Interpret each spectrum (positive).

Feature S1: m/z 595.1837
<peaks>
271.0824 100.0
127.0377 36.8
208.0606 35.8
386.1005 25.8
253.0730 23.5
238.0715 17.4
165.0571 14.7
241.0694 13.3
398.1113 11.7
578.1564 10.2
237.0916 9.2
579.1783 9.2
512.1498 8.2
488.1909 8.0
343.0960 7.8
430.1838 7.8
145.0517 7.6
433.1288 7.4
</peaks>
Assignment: Tentative composition C24H35O17+. This scan alone may not settle the call. Retention time: 2.3 min.

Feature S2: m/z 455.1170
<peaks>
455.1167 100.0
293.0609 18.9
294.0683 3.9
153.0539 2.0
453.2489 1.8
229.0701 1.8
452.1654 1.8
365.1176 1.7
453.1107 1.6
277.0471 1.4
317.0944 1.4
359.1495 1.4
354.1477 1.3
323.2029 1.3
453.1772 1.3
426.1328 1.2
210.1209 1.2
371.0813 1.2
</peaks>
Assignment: Tentative composition C18H24NaO12+. Retention time: 2.5 min.

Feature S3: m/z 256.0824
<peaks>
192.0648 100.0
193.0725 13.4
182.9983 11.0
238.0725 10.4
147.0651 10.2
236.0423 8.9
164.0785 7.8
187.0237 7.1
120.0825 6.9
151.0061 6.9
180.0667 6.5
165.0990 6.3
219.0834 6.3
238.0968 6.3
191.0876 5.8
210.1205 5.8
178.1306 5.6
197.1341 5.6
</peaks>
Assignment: C11H14NO6+; most likely C11H13NO6 as [M+H]+. No structure assigned. Confidence 0.81. Retention time: 2.3 min.
Peak formulas, by exact mass: 238.0725 C11H12NO5+ loss of H2O; 192.0648 C10H10NO3+ loss of CH2O2 + H2O; 187.0237 C7H7O6+ loss of C4H7N; 180.0667 C9H10NO3+ loss of C2H4O3; 147.0651 C6H11O4+ loss of C5H3NO2

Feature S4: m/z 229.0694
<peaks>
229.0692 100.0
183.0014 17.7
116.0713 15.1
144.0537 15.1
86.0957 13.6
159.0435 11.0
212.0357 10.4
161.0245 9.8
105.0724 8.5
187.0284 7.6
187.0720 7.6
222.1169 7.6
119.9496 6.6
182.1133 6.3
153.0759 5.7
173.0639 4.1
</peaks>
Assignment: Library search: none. Formula: undetermined. Retention time: 2.5 min.

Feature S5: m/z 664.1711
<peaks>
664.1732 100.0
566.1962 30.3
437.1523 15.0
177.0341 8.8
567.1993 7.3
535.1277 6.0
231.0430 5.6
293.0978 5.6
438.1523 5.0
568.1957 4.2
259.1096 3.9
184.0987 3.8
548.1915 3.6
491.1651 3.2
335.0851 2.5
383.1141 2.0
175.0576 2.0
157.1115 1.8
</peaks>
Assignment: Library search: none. Formula: undetermined. Neutral losses: H3PO4 to 566.1962, C5H7NO3 to 535.1277. Retention time: 2.6 min.

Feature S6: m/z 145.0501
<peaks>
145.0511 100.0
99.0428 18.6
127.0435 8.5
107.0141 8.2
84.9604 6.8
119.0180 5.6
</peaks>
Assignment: The ion is C6H9O4+. This scan alone may not settle the call. Retention time: 2.2 min.

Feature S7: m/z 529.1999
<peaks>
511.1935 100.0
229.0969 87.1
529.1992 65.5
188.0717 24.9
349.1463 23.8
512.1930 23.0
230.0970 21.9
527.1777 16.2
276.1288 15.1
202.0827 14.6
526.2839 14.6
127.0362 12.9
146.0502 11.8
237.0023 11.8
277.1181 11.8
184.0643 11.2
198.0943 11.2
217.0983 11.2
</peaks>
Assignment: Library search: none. Formula: undetermined. Retention time: 2.4 min.

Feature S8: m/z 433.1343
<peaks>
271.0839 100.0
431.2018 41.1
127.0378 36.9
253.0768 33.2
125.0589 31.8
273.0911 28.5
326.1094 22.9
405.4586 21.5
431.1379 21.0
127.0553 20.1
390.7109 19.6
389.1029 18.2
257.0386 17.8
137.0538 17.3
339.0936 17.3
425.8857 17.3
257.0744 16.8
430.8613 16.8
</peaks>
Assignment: The ion is C18H25O12+. This scan alone may not settle the call. Much of the strong signal is not assigned to this ion. Retention time: 3.2 min.

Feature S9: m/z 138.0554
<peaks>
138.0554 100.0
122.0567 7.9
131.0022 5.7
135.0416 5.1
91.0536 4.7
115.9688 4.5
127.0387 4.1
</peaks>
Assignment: Tentative composition C7H8NO2+. Retention time: 2.4 min.

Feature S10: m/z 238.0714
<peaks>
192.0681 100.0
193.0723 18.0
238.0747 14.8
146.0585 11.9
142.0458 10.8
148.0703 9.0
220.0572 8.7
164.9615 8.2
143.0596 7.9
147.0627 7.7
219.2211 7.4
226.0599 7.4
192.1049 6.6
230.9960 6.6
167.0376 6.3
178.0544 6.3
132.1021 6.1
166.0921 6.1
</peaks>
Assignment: Tentative composition C11H12NO5+. Retention time: 2.3 min.

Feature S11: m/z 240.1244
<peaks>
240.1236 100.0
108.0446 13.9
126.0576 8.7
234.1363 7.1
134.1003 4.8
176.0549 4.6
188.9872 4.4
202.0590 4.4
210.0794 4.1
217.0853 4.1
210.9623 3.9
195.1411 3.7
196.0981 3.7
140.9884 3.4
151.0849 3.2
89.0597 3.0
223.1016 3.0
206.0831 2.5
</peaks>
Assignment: Tentative composition C12H18NO4+. This scan alone may not settle the call. Retention time: 3.1 min.

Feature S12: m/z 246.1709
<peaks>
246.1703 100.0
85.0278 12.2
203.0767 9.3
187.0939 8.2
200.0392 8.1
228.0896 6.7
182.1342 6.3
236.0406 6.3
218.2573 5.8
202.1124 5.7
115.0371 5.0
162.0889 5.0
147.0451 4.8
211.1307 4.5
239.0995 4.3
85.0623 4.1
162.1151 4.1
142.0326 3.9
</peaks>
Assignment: Tentative composition C12H24NO4+. Retention time: 3.1 min.

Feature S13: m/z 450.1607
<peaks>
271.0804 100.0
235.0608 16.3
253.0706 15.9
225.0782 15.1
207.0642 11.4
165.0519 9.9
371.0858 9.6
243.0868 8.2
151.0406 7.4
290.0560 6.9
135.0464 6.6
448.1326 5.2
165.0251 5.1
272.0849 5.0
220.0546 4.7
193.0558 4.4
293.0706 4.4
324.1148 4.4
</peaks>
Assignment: C18H28NO12+; most likely C18H24O12 as [M+NH4]+. No structure assigned. This scan alone may not settle the call. Confidence 0.92. Retention time: 2.5 min.
Peak formulas, by exact mass: 293.0706 C7H17O12+ loss of C11H11N; 271.0804 C12H15O7+ loss of C6H13NO5; 253.0706 C12H13O6+ loss of C6H15NO6; 243.0868 C11H15O6+; 235.0608 C12H11O5+; 225.0782 C14H11NO2+•; 207.0642 C11H11O4+

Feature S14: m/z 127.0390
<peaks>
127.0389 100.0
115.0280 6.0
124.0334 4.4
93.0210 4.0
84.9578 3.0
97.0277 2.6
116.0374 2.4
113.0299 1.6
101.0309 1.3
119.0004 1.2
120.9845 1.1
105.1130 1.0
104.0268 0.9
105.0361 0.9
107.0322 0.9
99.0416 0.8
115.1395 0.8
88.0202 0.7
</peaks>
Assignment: Tentative composition C6H7O3+. Retention time: 2.7 min.

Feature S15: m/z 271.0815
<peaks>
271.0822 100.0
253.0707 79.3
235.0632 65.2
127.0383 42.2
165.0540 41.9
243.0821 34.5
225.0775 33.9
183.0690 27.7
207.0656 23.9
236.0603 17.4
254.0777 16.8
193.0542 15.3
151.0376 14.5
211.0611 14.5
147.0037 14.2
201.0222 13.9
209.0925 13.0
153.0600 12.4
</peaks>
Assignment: The ion is C12H15O7+. This scan alone may not settle the call. Retention time: 2.4 min.

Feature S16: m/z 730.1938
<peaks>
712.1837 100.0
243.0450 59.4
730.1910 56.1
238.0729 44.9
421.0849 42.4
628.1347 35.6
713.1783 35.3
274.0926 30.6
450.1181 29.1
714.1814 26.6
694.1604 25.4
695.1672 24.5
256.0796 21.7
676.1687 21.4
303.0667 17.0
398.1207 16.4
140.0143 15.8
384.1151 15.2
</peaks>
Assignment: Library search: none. Formula candidates: C34H36NO17+ (score 0.25, explains 95%). Neutral losses: H2O to 712.1837. Retention time: 2.3 min.

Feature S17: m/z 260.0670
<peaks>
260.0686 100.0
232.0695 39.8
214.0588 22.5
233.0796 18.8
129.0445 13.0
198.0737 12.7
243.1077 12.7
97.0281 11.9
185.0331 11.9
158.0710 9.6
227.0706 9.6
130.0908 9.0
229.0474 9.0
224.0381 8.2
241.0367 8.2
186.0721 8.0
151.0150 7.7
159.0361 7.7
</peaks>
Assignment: The ion is C12H10N3O4+. This scan alone may not settle the call. Retention time: 3.2 min.

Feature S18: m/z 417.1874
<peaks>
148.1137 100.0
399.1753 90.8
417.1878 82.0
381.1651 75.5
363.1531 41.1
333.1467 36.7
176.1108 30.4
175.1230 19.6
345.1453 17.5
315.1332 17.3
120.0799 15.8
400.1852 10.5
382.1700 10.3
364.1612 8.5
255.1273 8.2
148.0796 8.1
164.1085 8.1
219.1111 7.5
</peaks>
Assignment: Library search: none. Formula: undetermined. Neutral losses: H2O to 399.1753, 2 H2O to 381.1651. By mass alone: 164.1085 C10H14NO+. Retention time: 2.3 min.

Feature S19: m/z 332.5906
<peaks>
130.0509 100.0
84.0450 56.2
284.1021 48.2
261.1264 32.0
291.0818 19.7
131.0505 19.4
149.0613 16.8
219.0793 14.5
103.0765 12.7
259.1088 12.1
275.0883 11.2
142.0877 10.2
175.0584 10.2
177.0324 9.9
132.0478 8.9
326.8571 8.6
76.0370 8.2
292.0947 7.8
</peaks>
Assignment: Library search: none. Formula: undetermined. By mass alone: 130.0509 C5H8NO3+, 103.0765 C5H11O2+, 84.0450 C4H6NO+. Retention time: 2.6 min.

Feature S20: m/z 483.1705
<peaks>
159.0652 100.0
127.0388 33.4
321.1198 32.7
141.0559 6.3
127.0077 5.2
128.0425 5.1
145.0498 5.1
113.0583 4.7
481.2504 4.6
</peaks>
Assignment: C19H31O14+; most likely C19H30O14 as [M+H]+. No structure assigned. Confidence 0.84. Retention time: 2.7 min.
Peak formulas, by exact mass: 321.1198 C13H21O9+ loss of C6H10O5; 159.0652 C7H11O4+; 145.0498 C6H9O4+; 141.0559 C7H9O3+; 127.0388 C6H7O3+

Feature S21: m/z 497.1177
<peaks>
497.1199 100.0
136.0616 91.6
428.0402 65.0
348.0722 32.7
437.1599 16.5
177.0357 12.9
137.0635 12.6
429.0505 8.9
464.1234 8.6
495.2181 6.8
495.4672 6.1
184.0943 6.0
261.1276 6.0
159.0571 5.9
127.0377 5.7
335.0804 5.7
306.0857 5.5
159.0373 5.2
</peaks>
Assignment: C18H22N6O9P+; most likely C18H21N6O9P as [M+H]+. No structure assigned. Retention time: 3.0 min.

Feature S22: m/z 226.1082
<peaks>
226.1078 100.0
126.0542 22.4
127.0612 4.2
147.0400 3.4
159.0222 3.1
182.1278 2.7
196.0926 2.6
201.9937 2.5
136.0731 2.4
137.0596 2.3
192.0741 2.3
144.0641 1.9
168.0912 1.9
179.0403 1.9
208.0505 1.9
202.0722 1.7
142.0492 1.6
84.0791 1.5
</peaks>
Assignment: Tentative composition C11H16NO4+. This scan alone may not settle the call. Confidence 0.69. Retention time: 3.2 min.
Peak formulas, by exact mass: 226.1078 C11H16NO4+ (precursor); 142.0492 C6H8NO3+ loss of C5H8O; 137.0596 C8H9O2+ loss of C3H7NO2; 126.0542 C6H8NO2+ loss of C5H8O2

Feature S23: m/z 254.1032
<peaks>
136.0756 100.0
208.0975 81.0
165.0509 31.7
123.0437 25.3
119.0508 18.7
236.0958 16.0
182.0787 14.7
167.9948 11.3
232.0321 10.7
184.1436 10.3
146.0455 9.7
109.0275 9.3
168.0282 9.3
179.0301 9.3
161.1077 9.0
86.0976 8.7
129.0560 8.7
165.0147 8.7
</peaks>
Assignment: [M+H]+ of C12H15NO5; probably N-Lactoyl-tyrosine (N-Lac-Tyr), CC(O)C(=O)NC(Cc1ccc(O)cc1)C(=O)O or a near isomer. Confidence 0.72. Retention time: 3.2 min.
Peak formulas, by exact mass: 208.0975 C11H14NO3+ loss of CH2O2; 168.0282 C7H6NO4+ loss of C5H10O; 146.0455 C5H8NO4+ loss of C7H8O; 136.0756 C8H10NO+ loss of C4H6O4; 129.0560 C6H9O3+ loss of C6H7NO2; 123.0437 C7H7O2+ loss of C5H9NO3; 109.0275 C6H5O2+ loss of C6H11NO3; 86.0976 C5H12N+ loss of C7H4O5
Ranked candidates for C12H15NO5 [M+H]+: N-Lactoyl-tyrosine (N-Lac-Tyr), CC(O)C(=O)NC(Cc1ccc(O)cc1)C(=O)O (0.43); 3-hydroxypropionyl tyrosine, O=C(CCO)NC(Cc1ccc(O)cc1)C(=O)O (0.14); COCC(=O)NC(Cc1ccc(O)cc1)C(=O)O (0.04); other (0.39)

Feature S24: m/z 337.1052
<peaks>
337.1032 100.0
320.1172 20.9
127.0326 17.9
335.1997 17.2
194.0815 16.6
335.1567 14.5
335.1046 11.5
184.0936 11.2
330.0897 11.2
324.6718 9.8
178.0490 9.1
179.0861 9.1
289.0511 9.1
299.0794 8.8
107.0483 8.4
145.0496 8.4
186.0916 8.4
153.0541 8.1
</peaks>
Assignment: The ion is C18H18NaO5+. Another ion of the same compound would help confirm this. Much of the strong signal is not assigned to this ion. Retention time: 2.8 min.

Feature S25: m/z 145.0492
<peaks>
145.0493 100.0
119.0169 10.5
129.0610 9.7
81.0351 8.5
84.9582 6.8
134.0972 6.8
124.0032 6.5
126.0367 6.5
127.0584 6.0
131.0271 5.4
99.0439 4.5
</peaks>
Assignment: Tentative composition C6H9O4+. Retention time: 2.8 min.

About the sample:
Source: Mus musculus
Instrument: maXis
Material: liver
Treatment: saline, Streptococcus
Title: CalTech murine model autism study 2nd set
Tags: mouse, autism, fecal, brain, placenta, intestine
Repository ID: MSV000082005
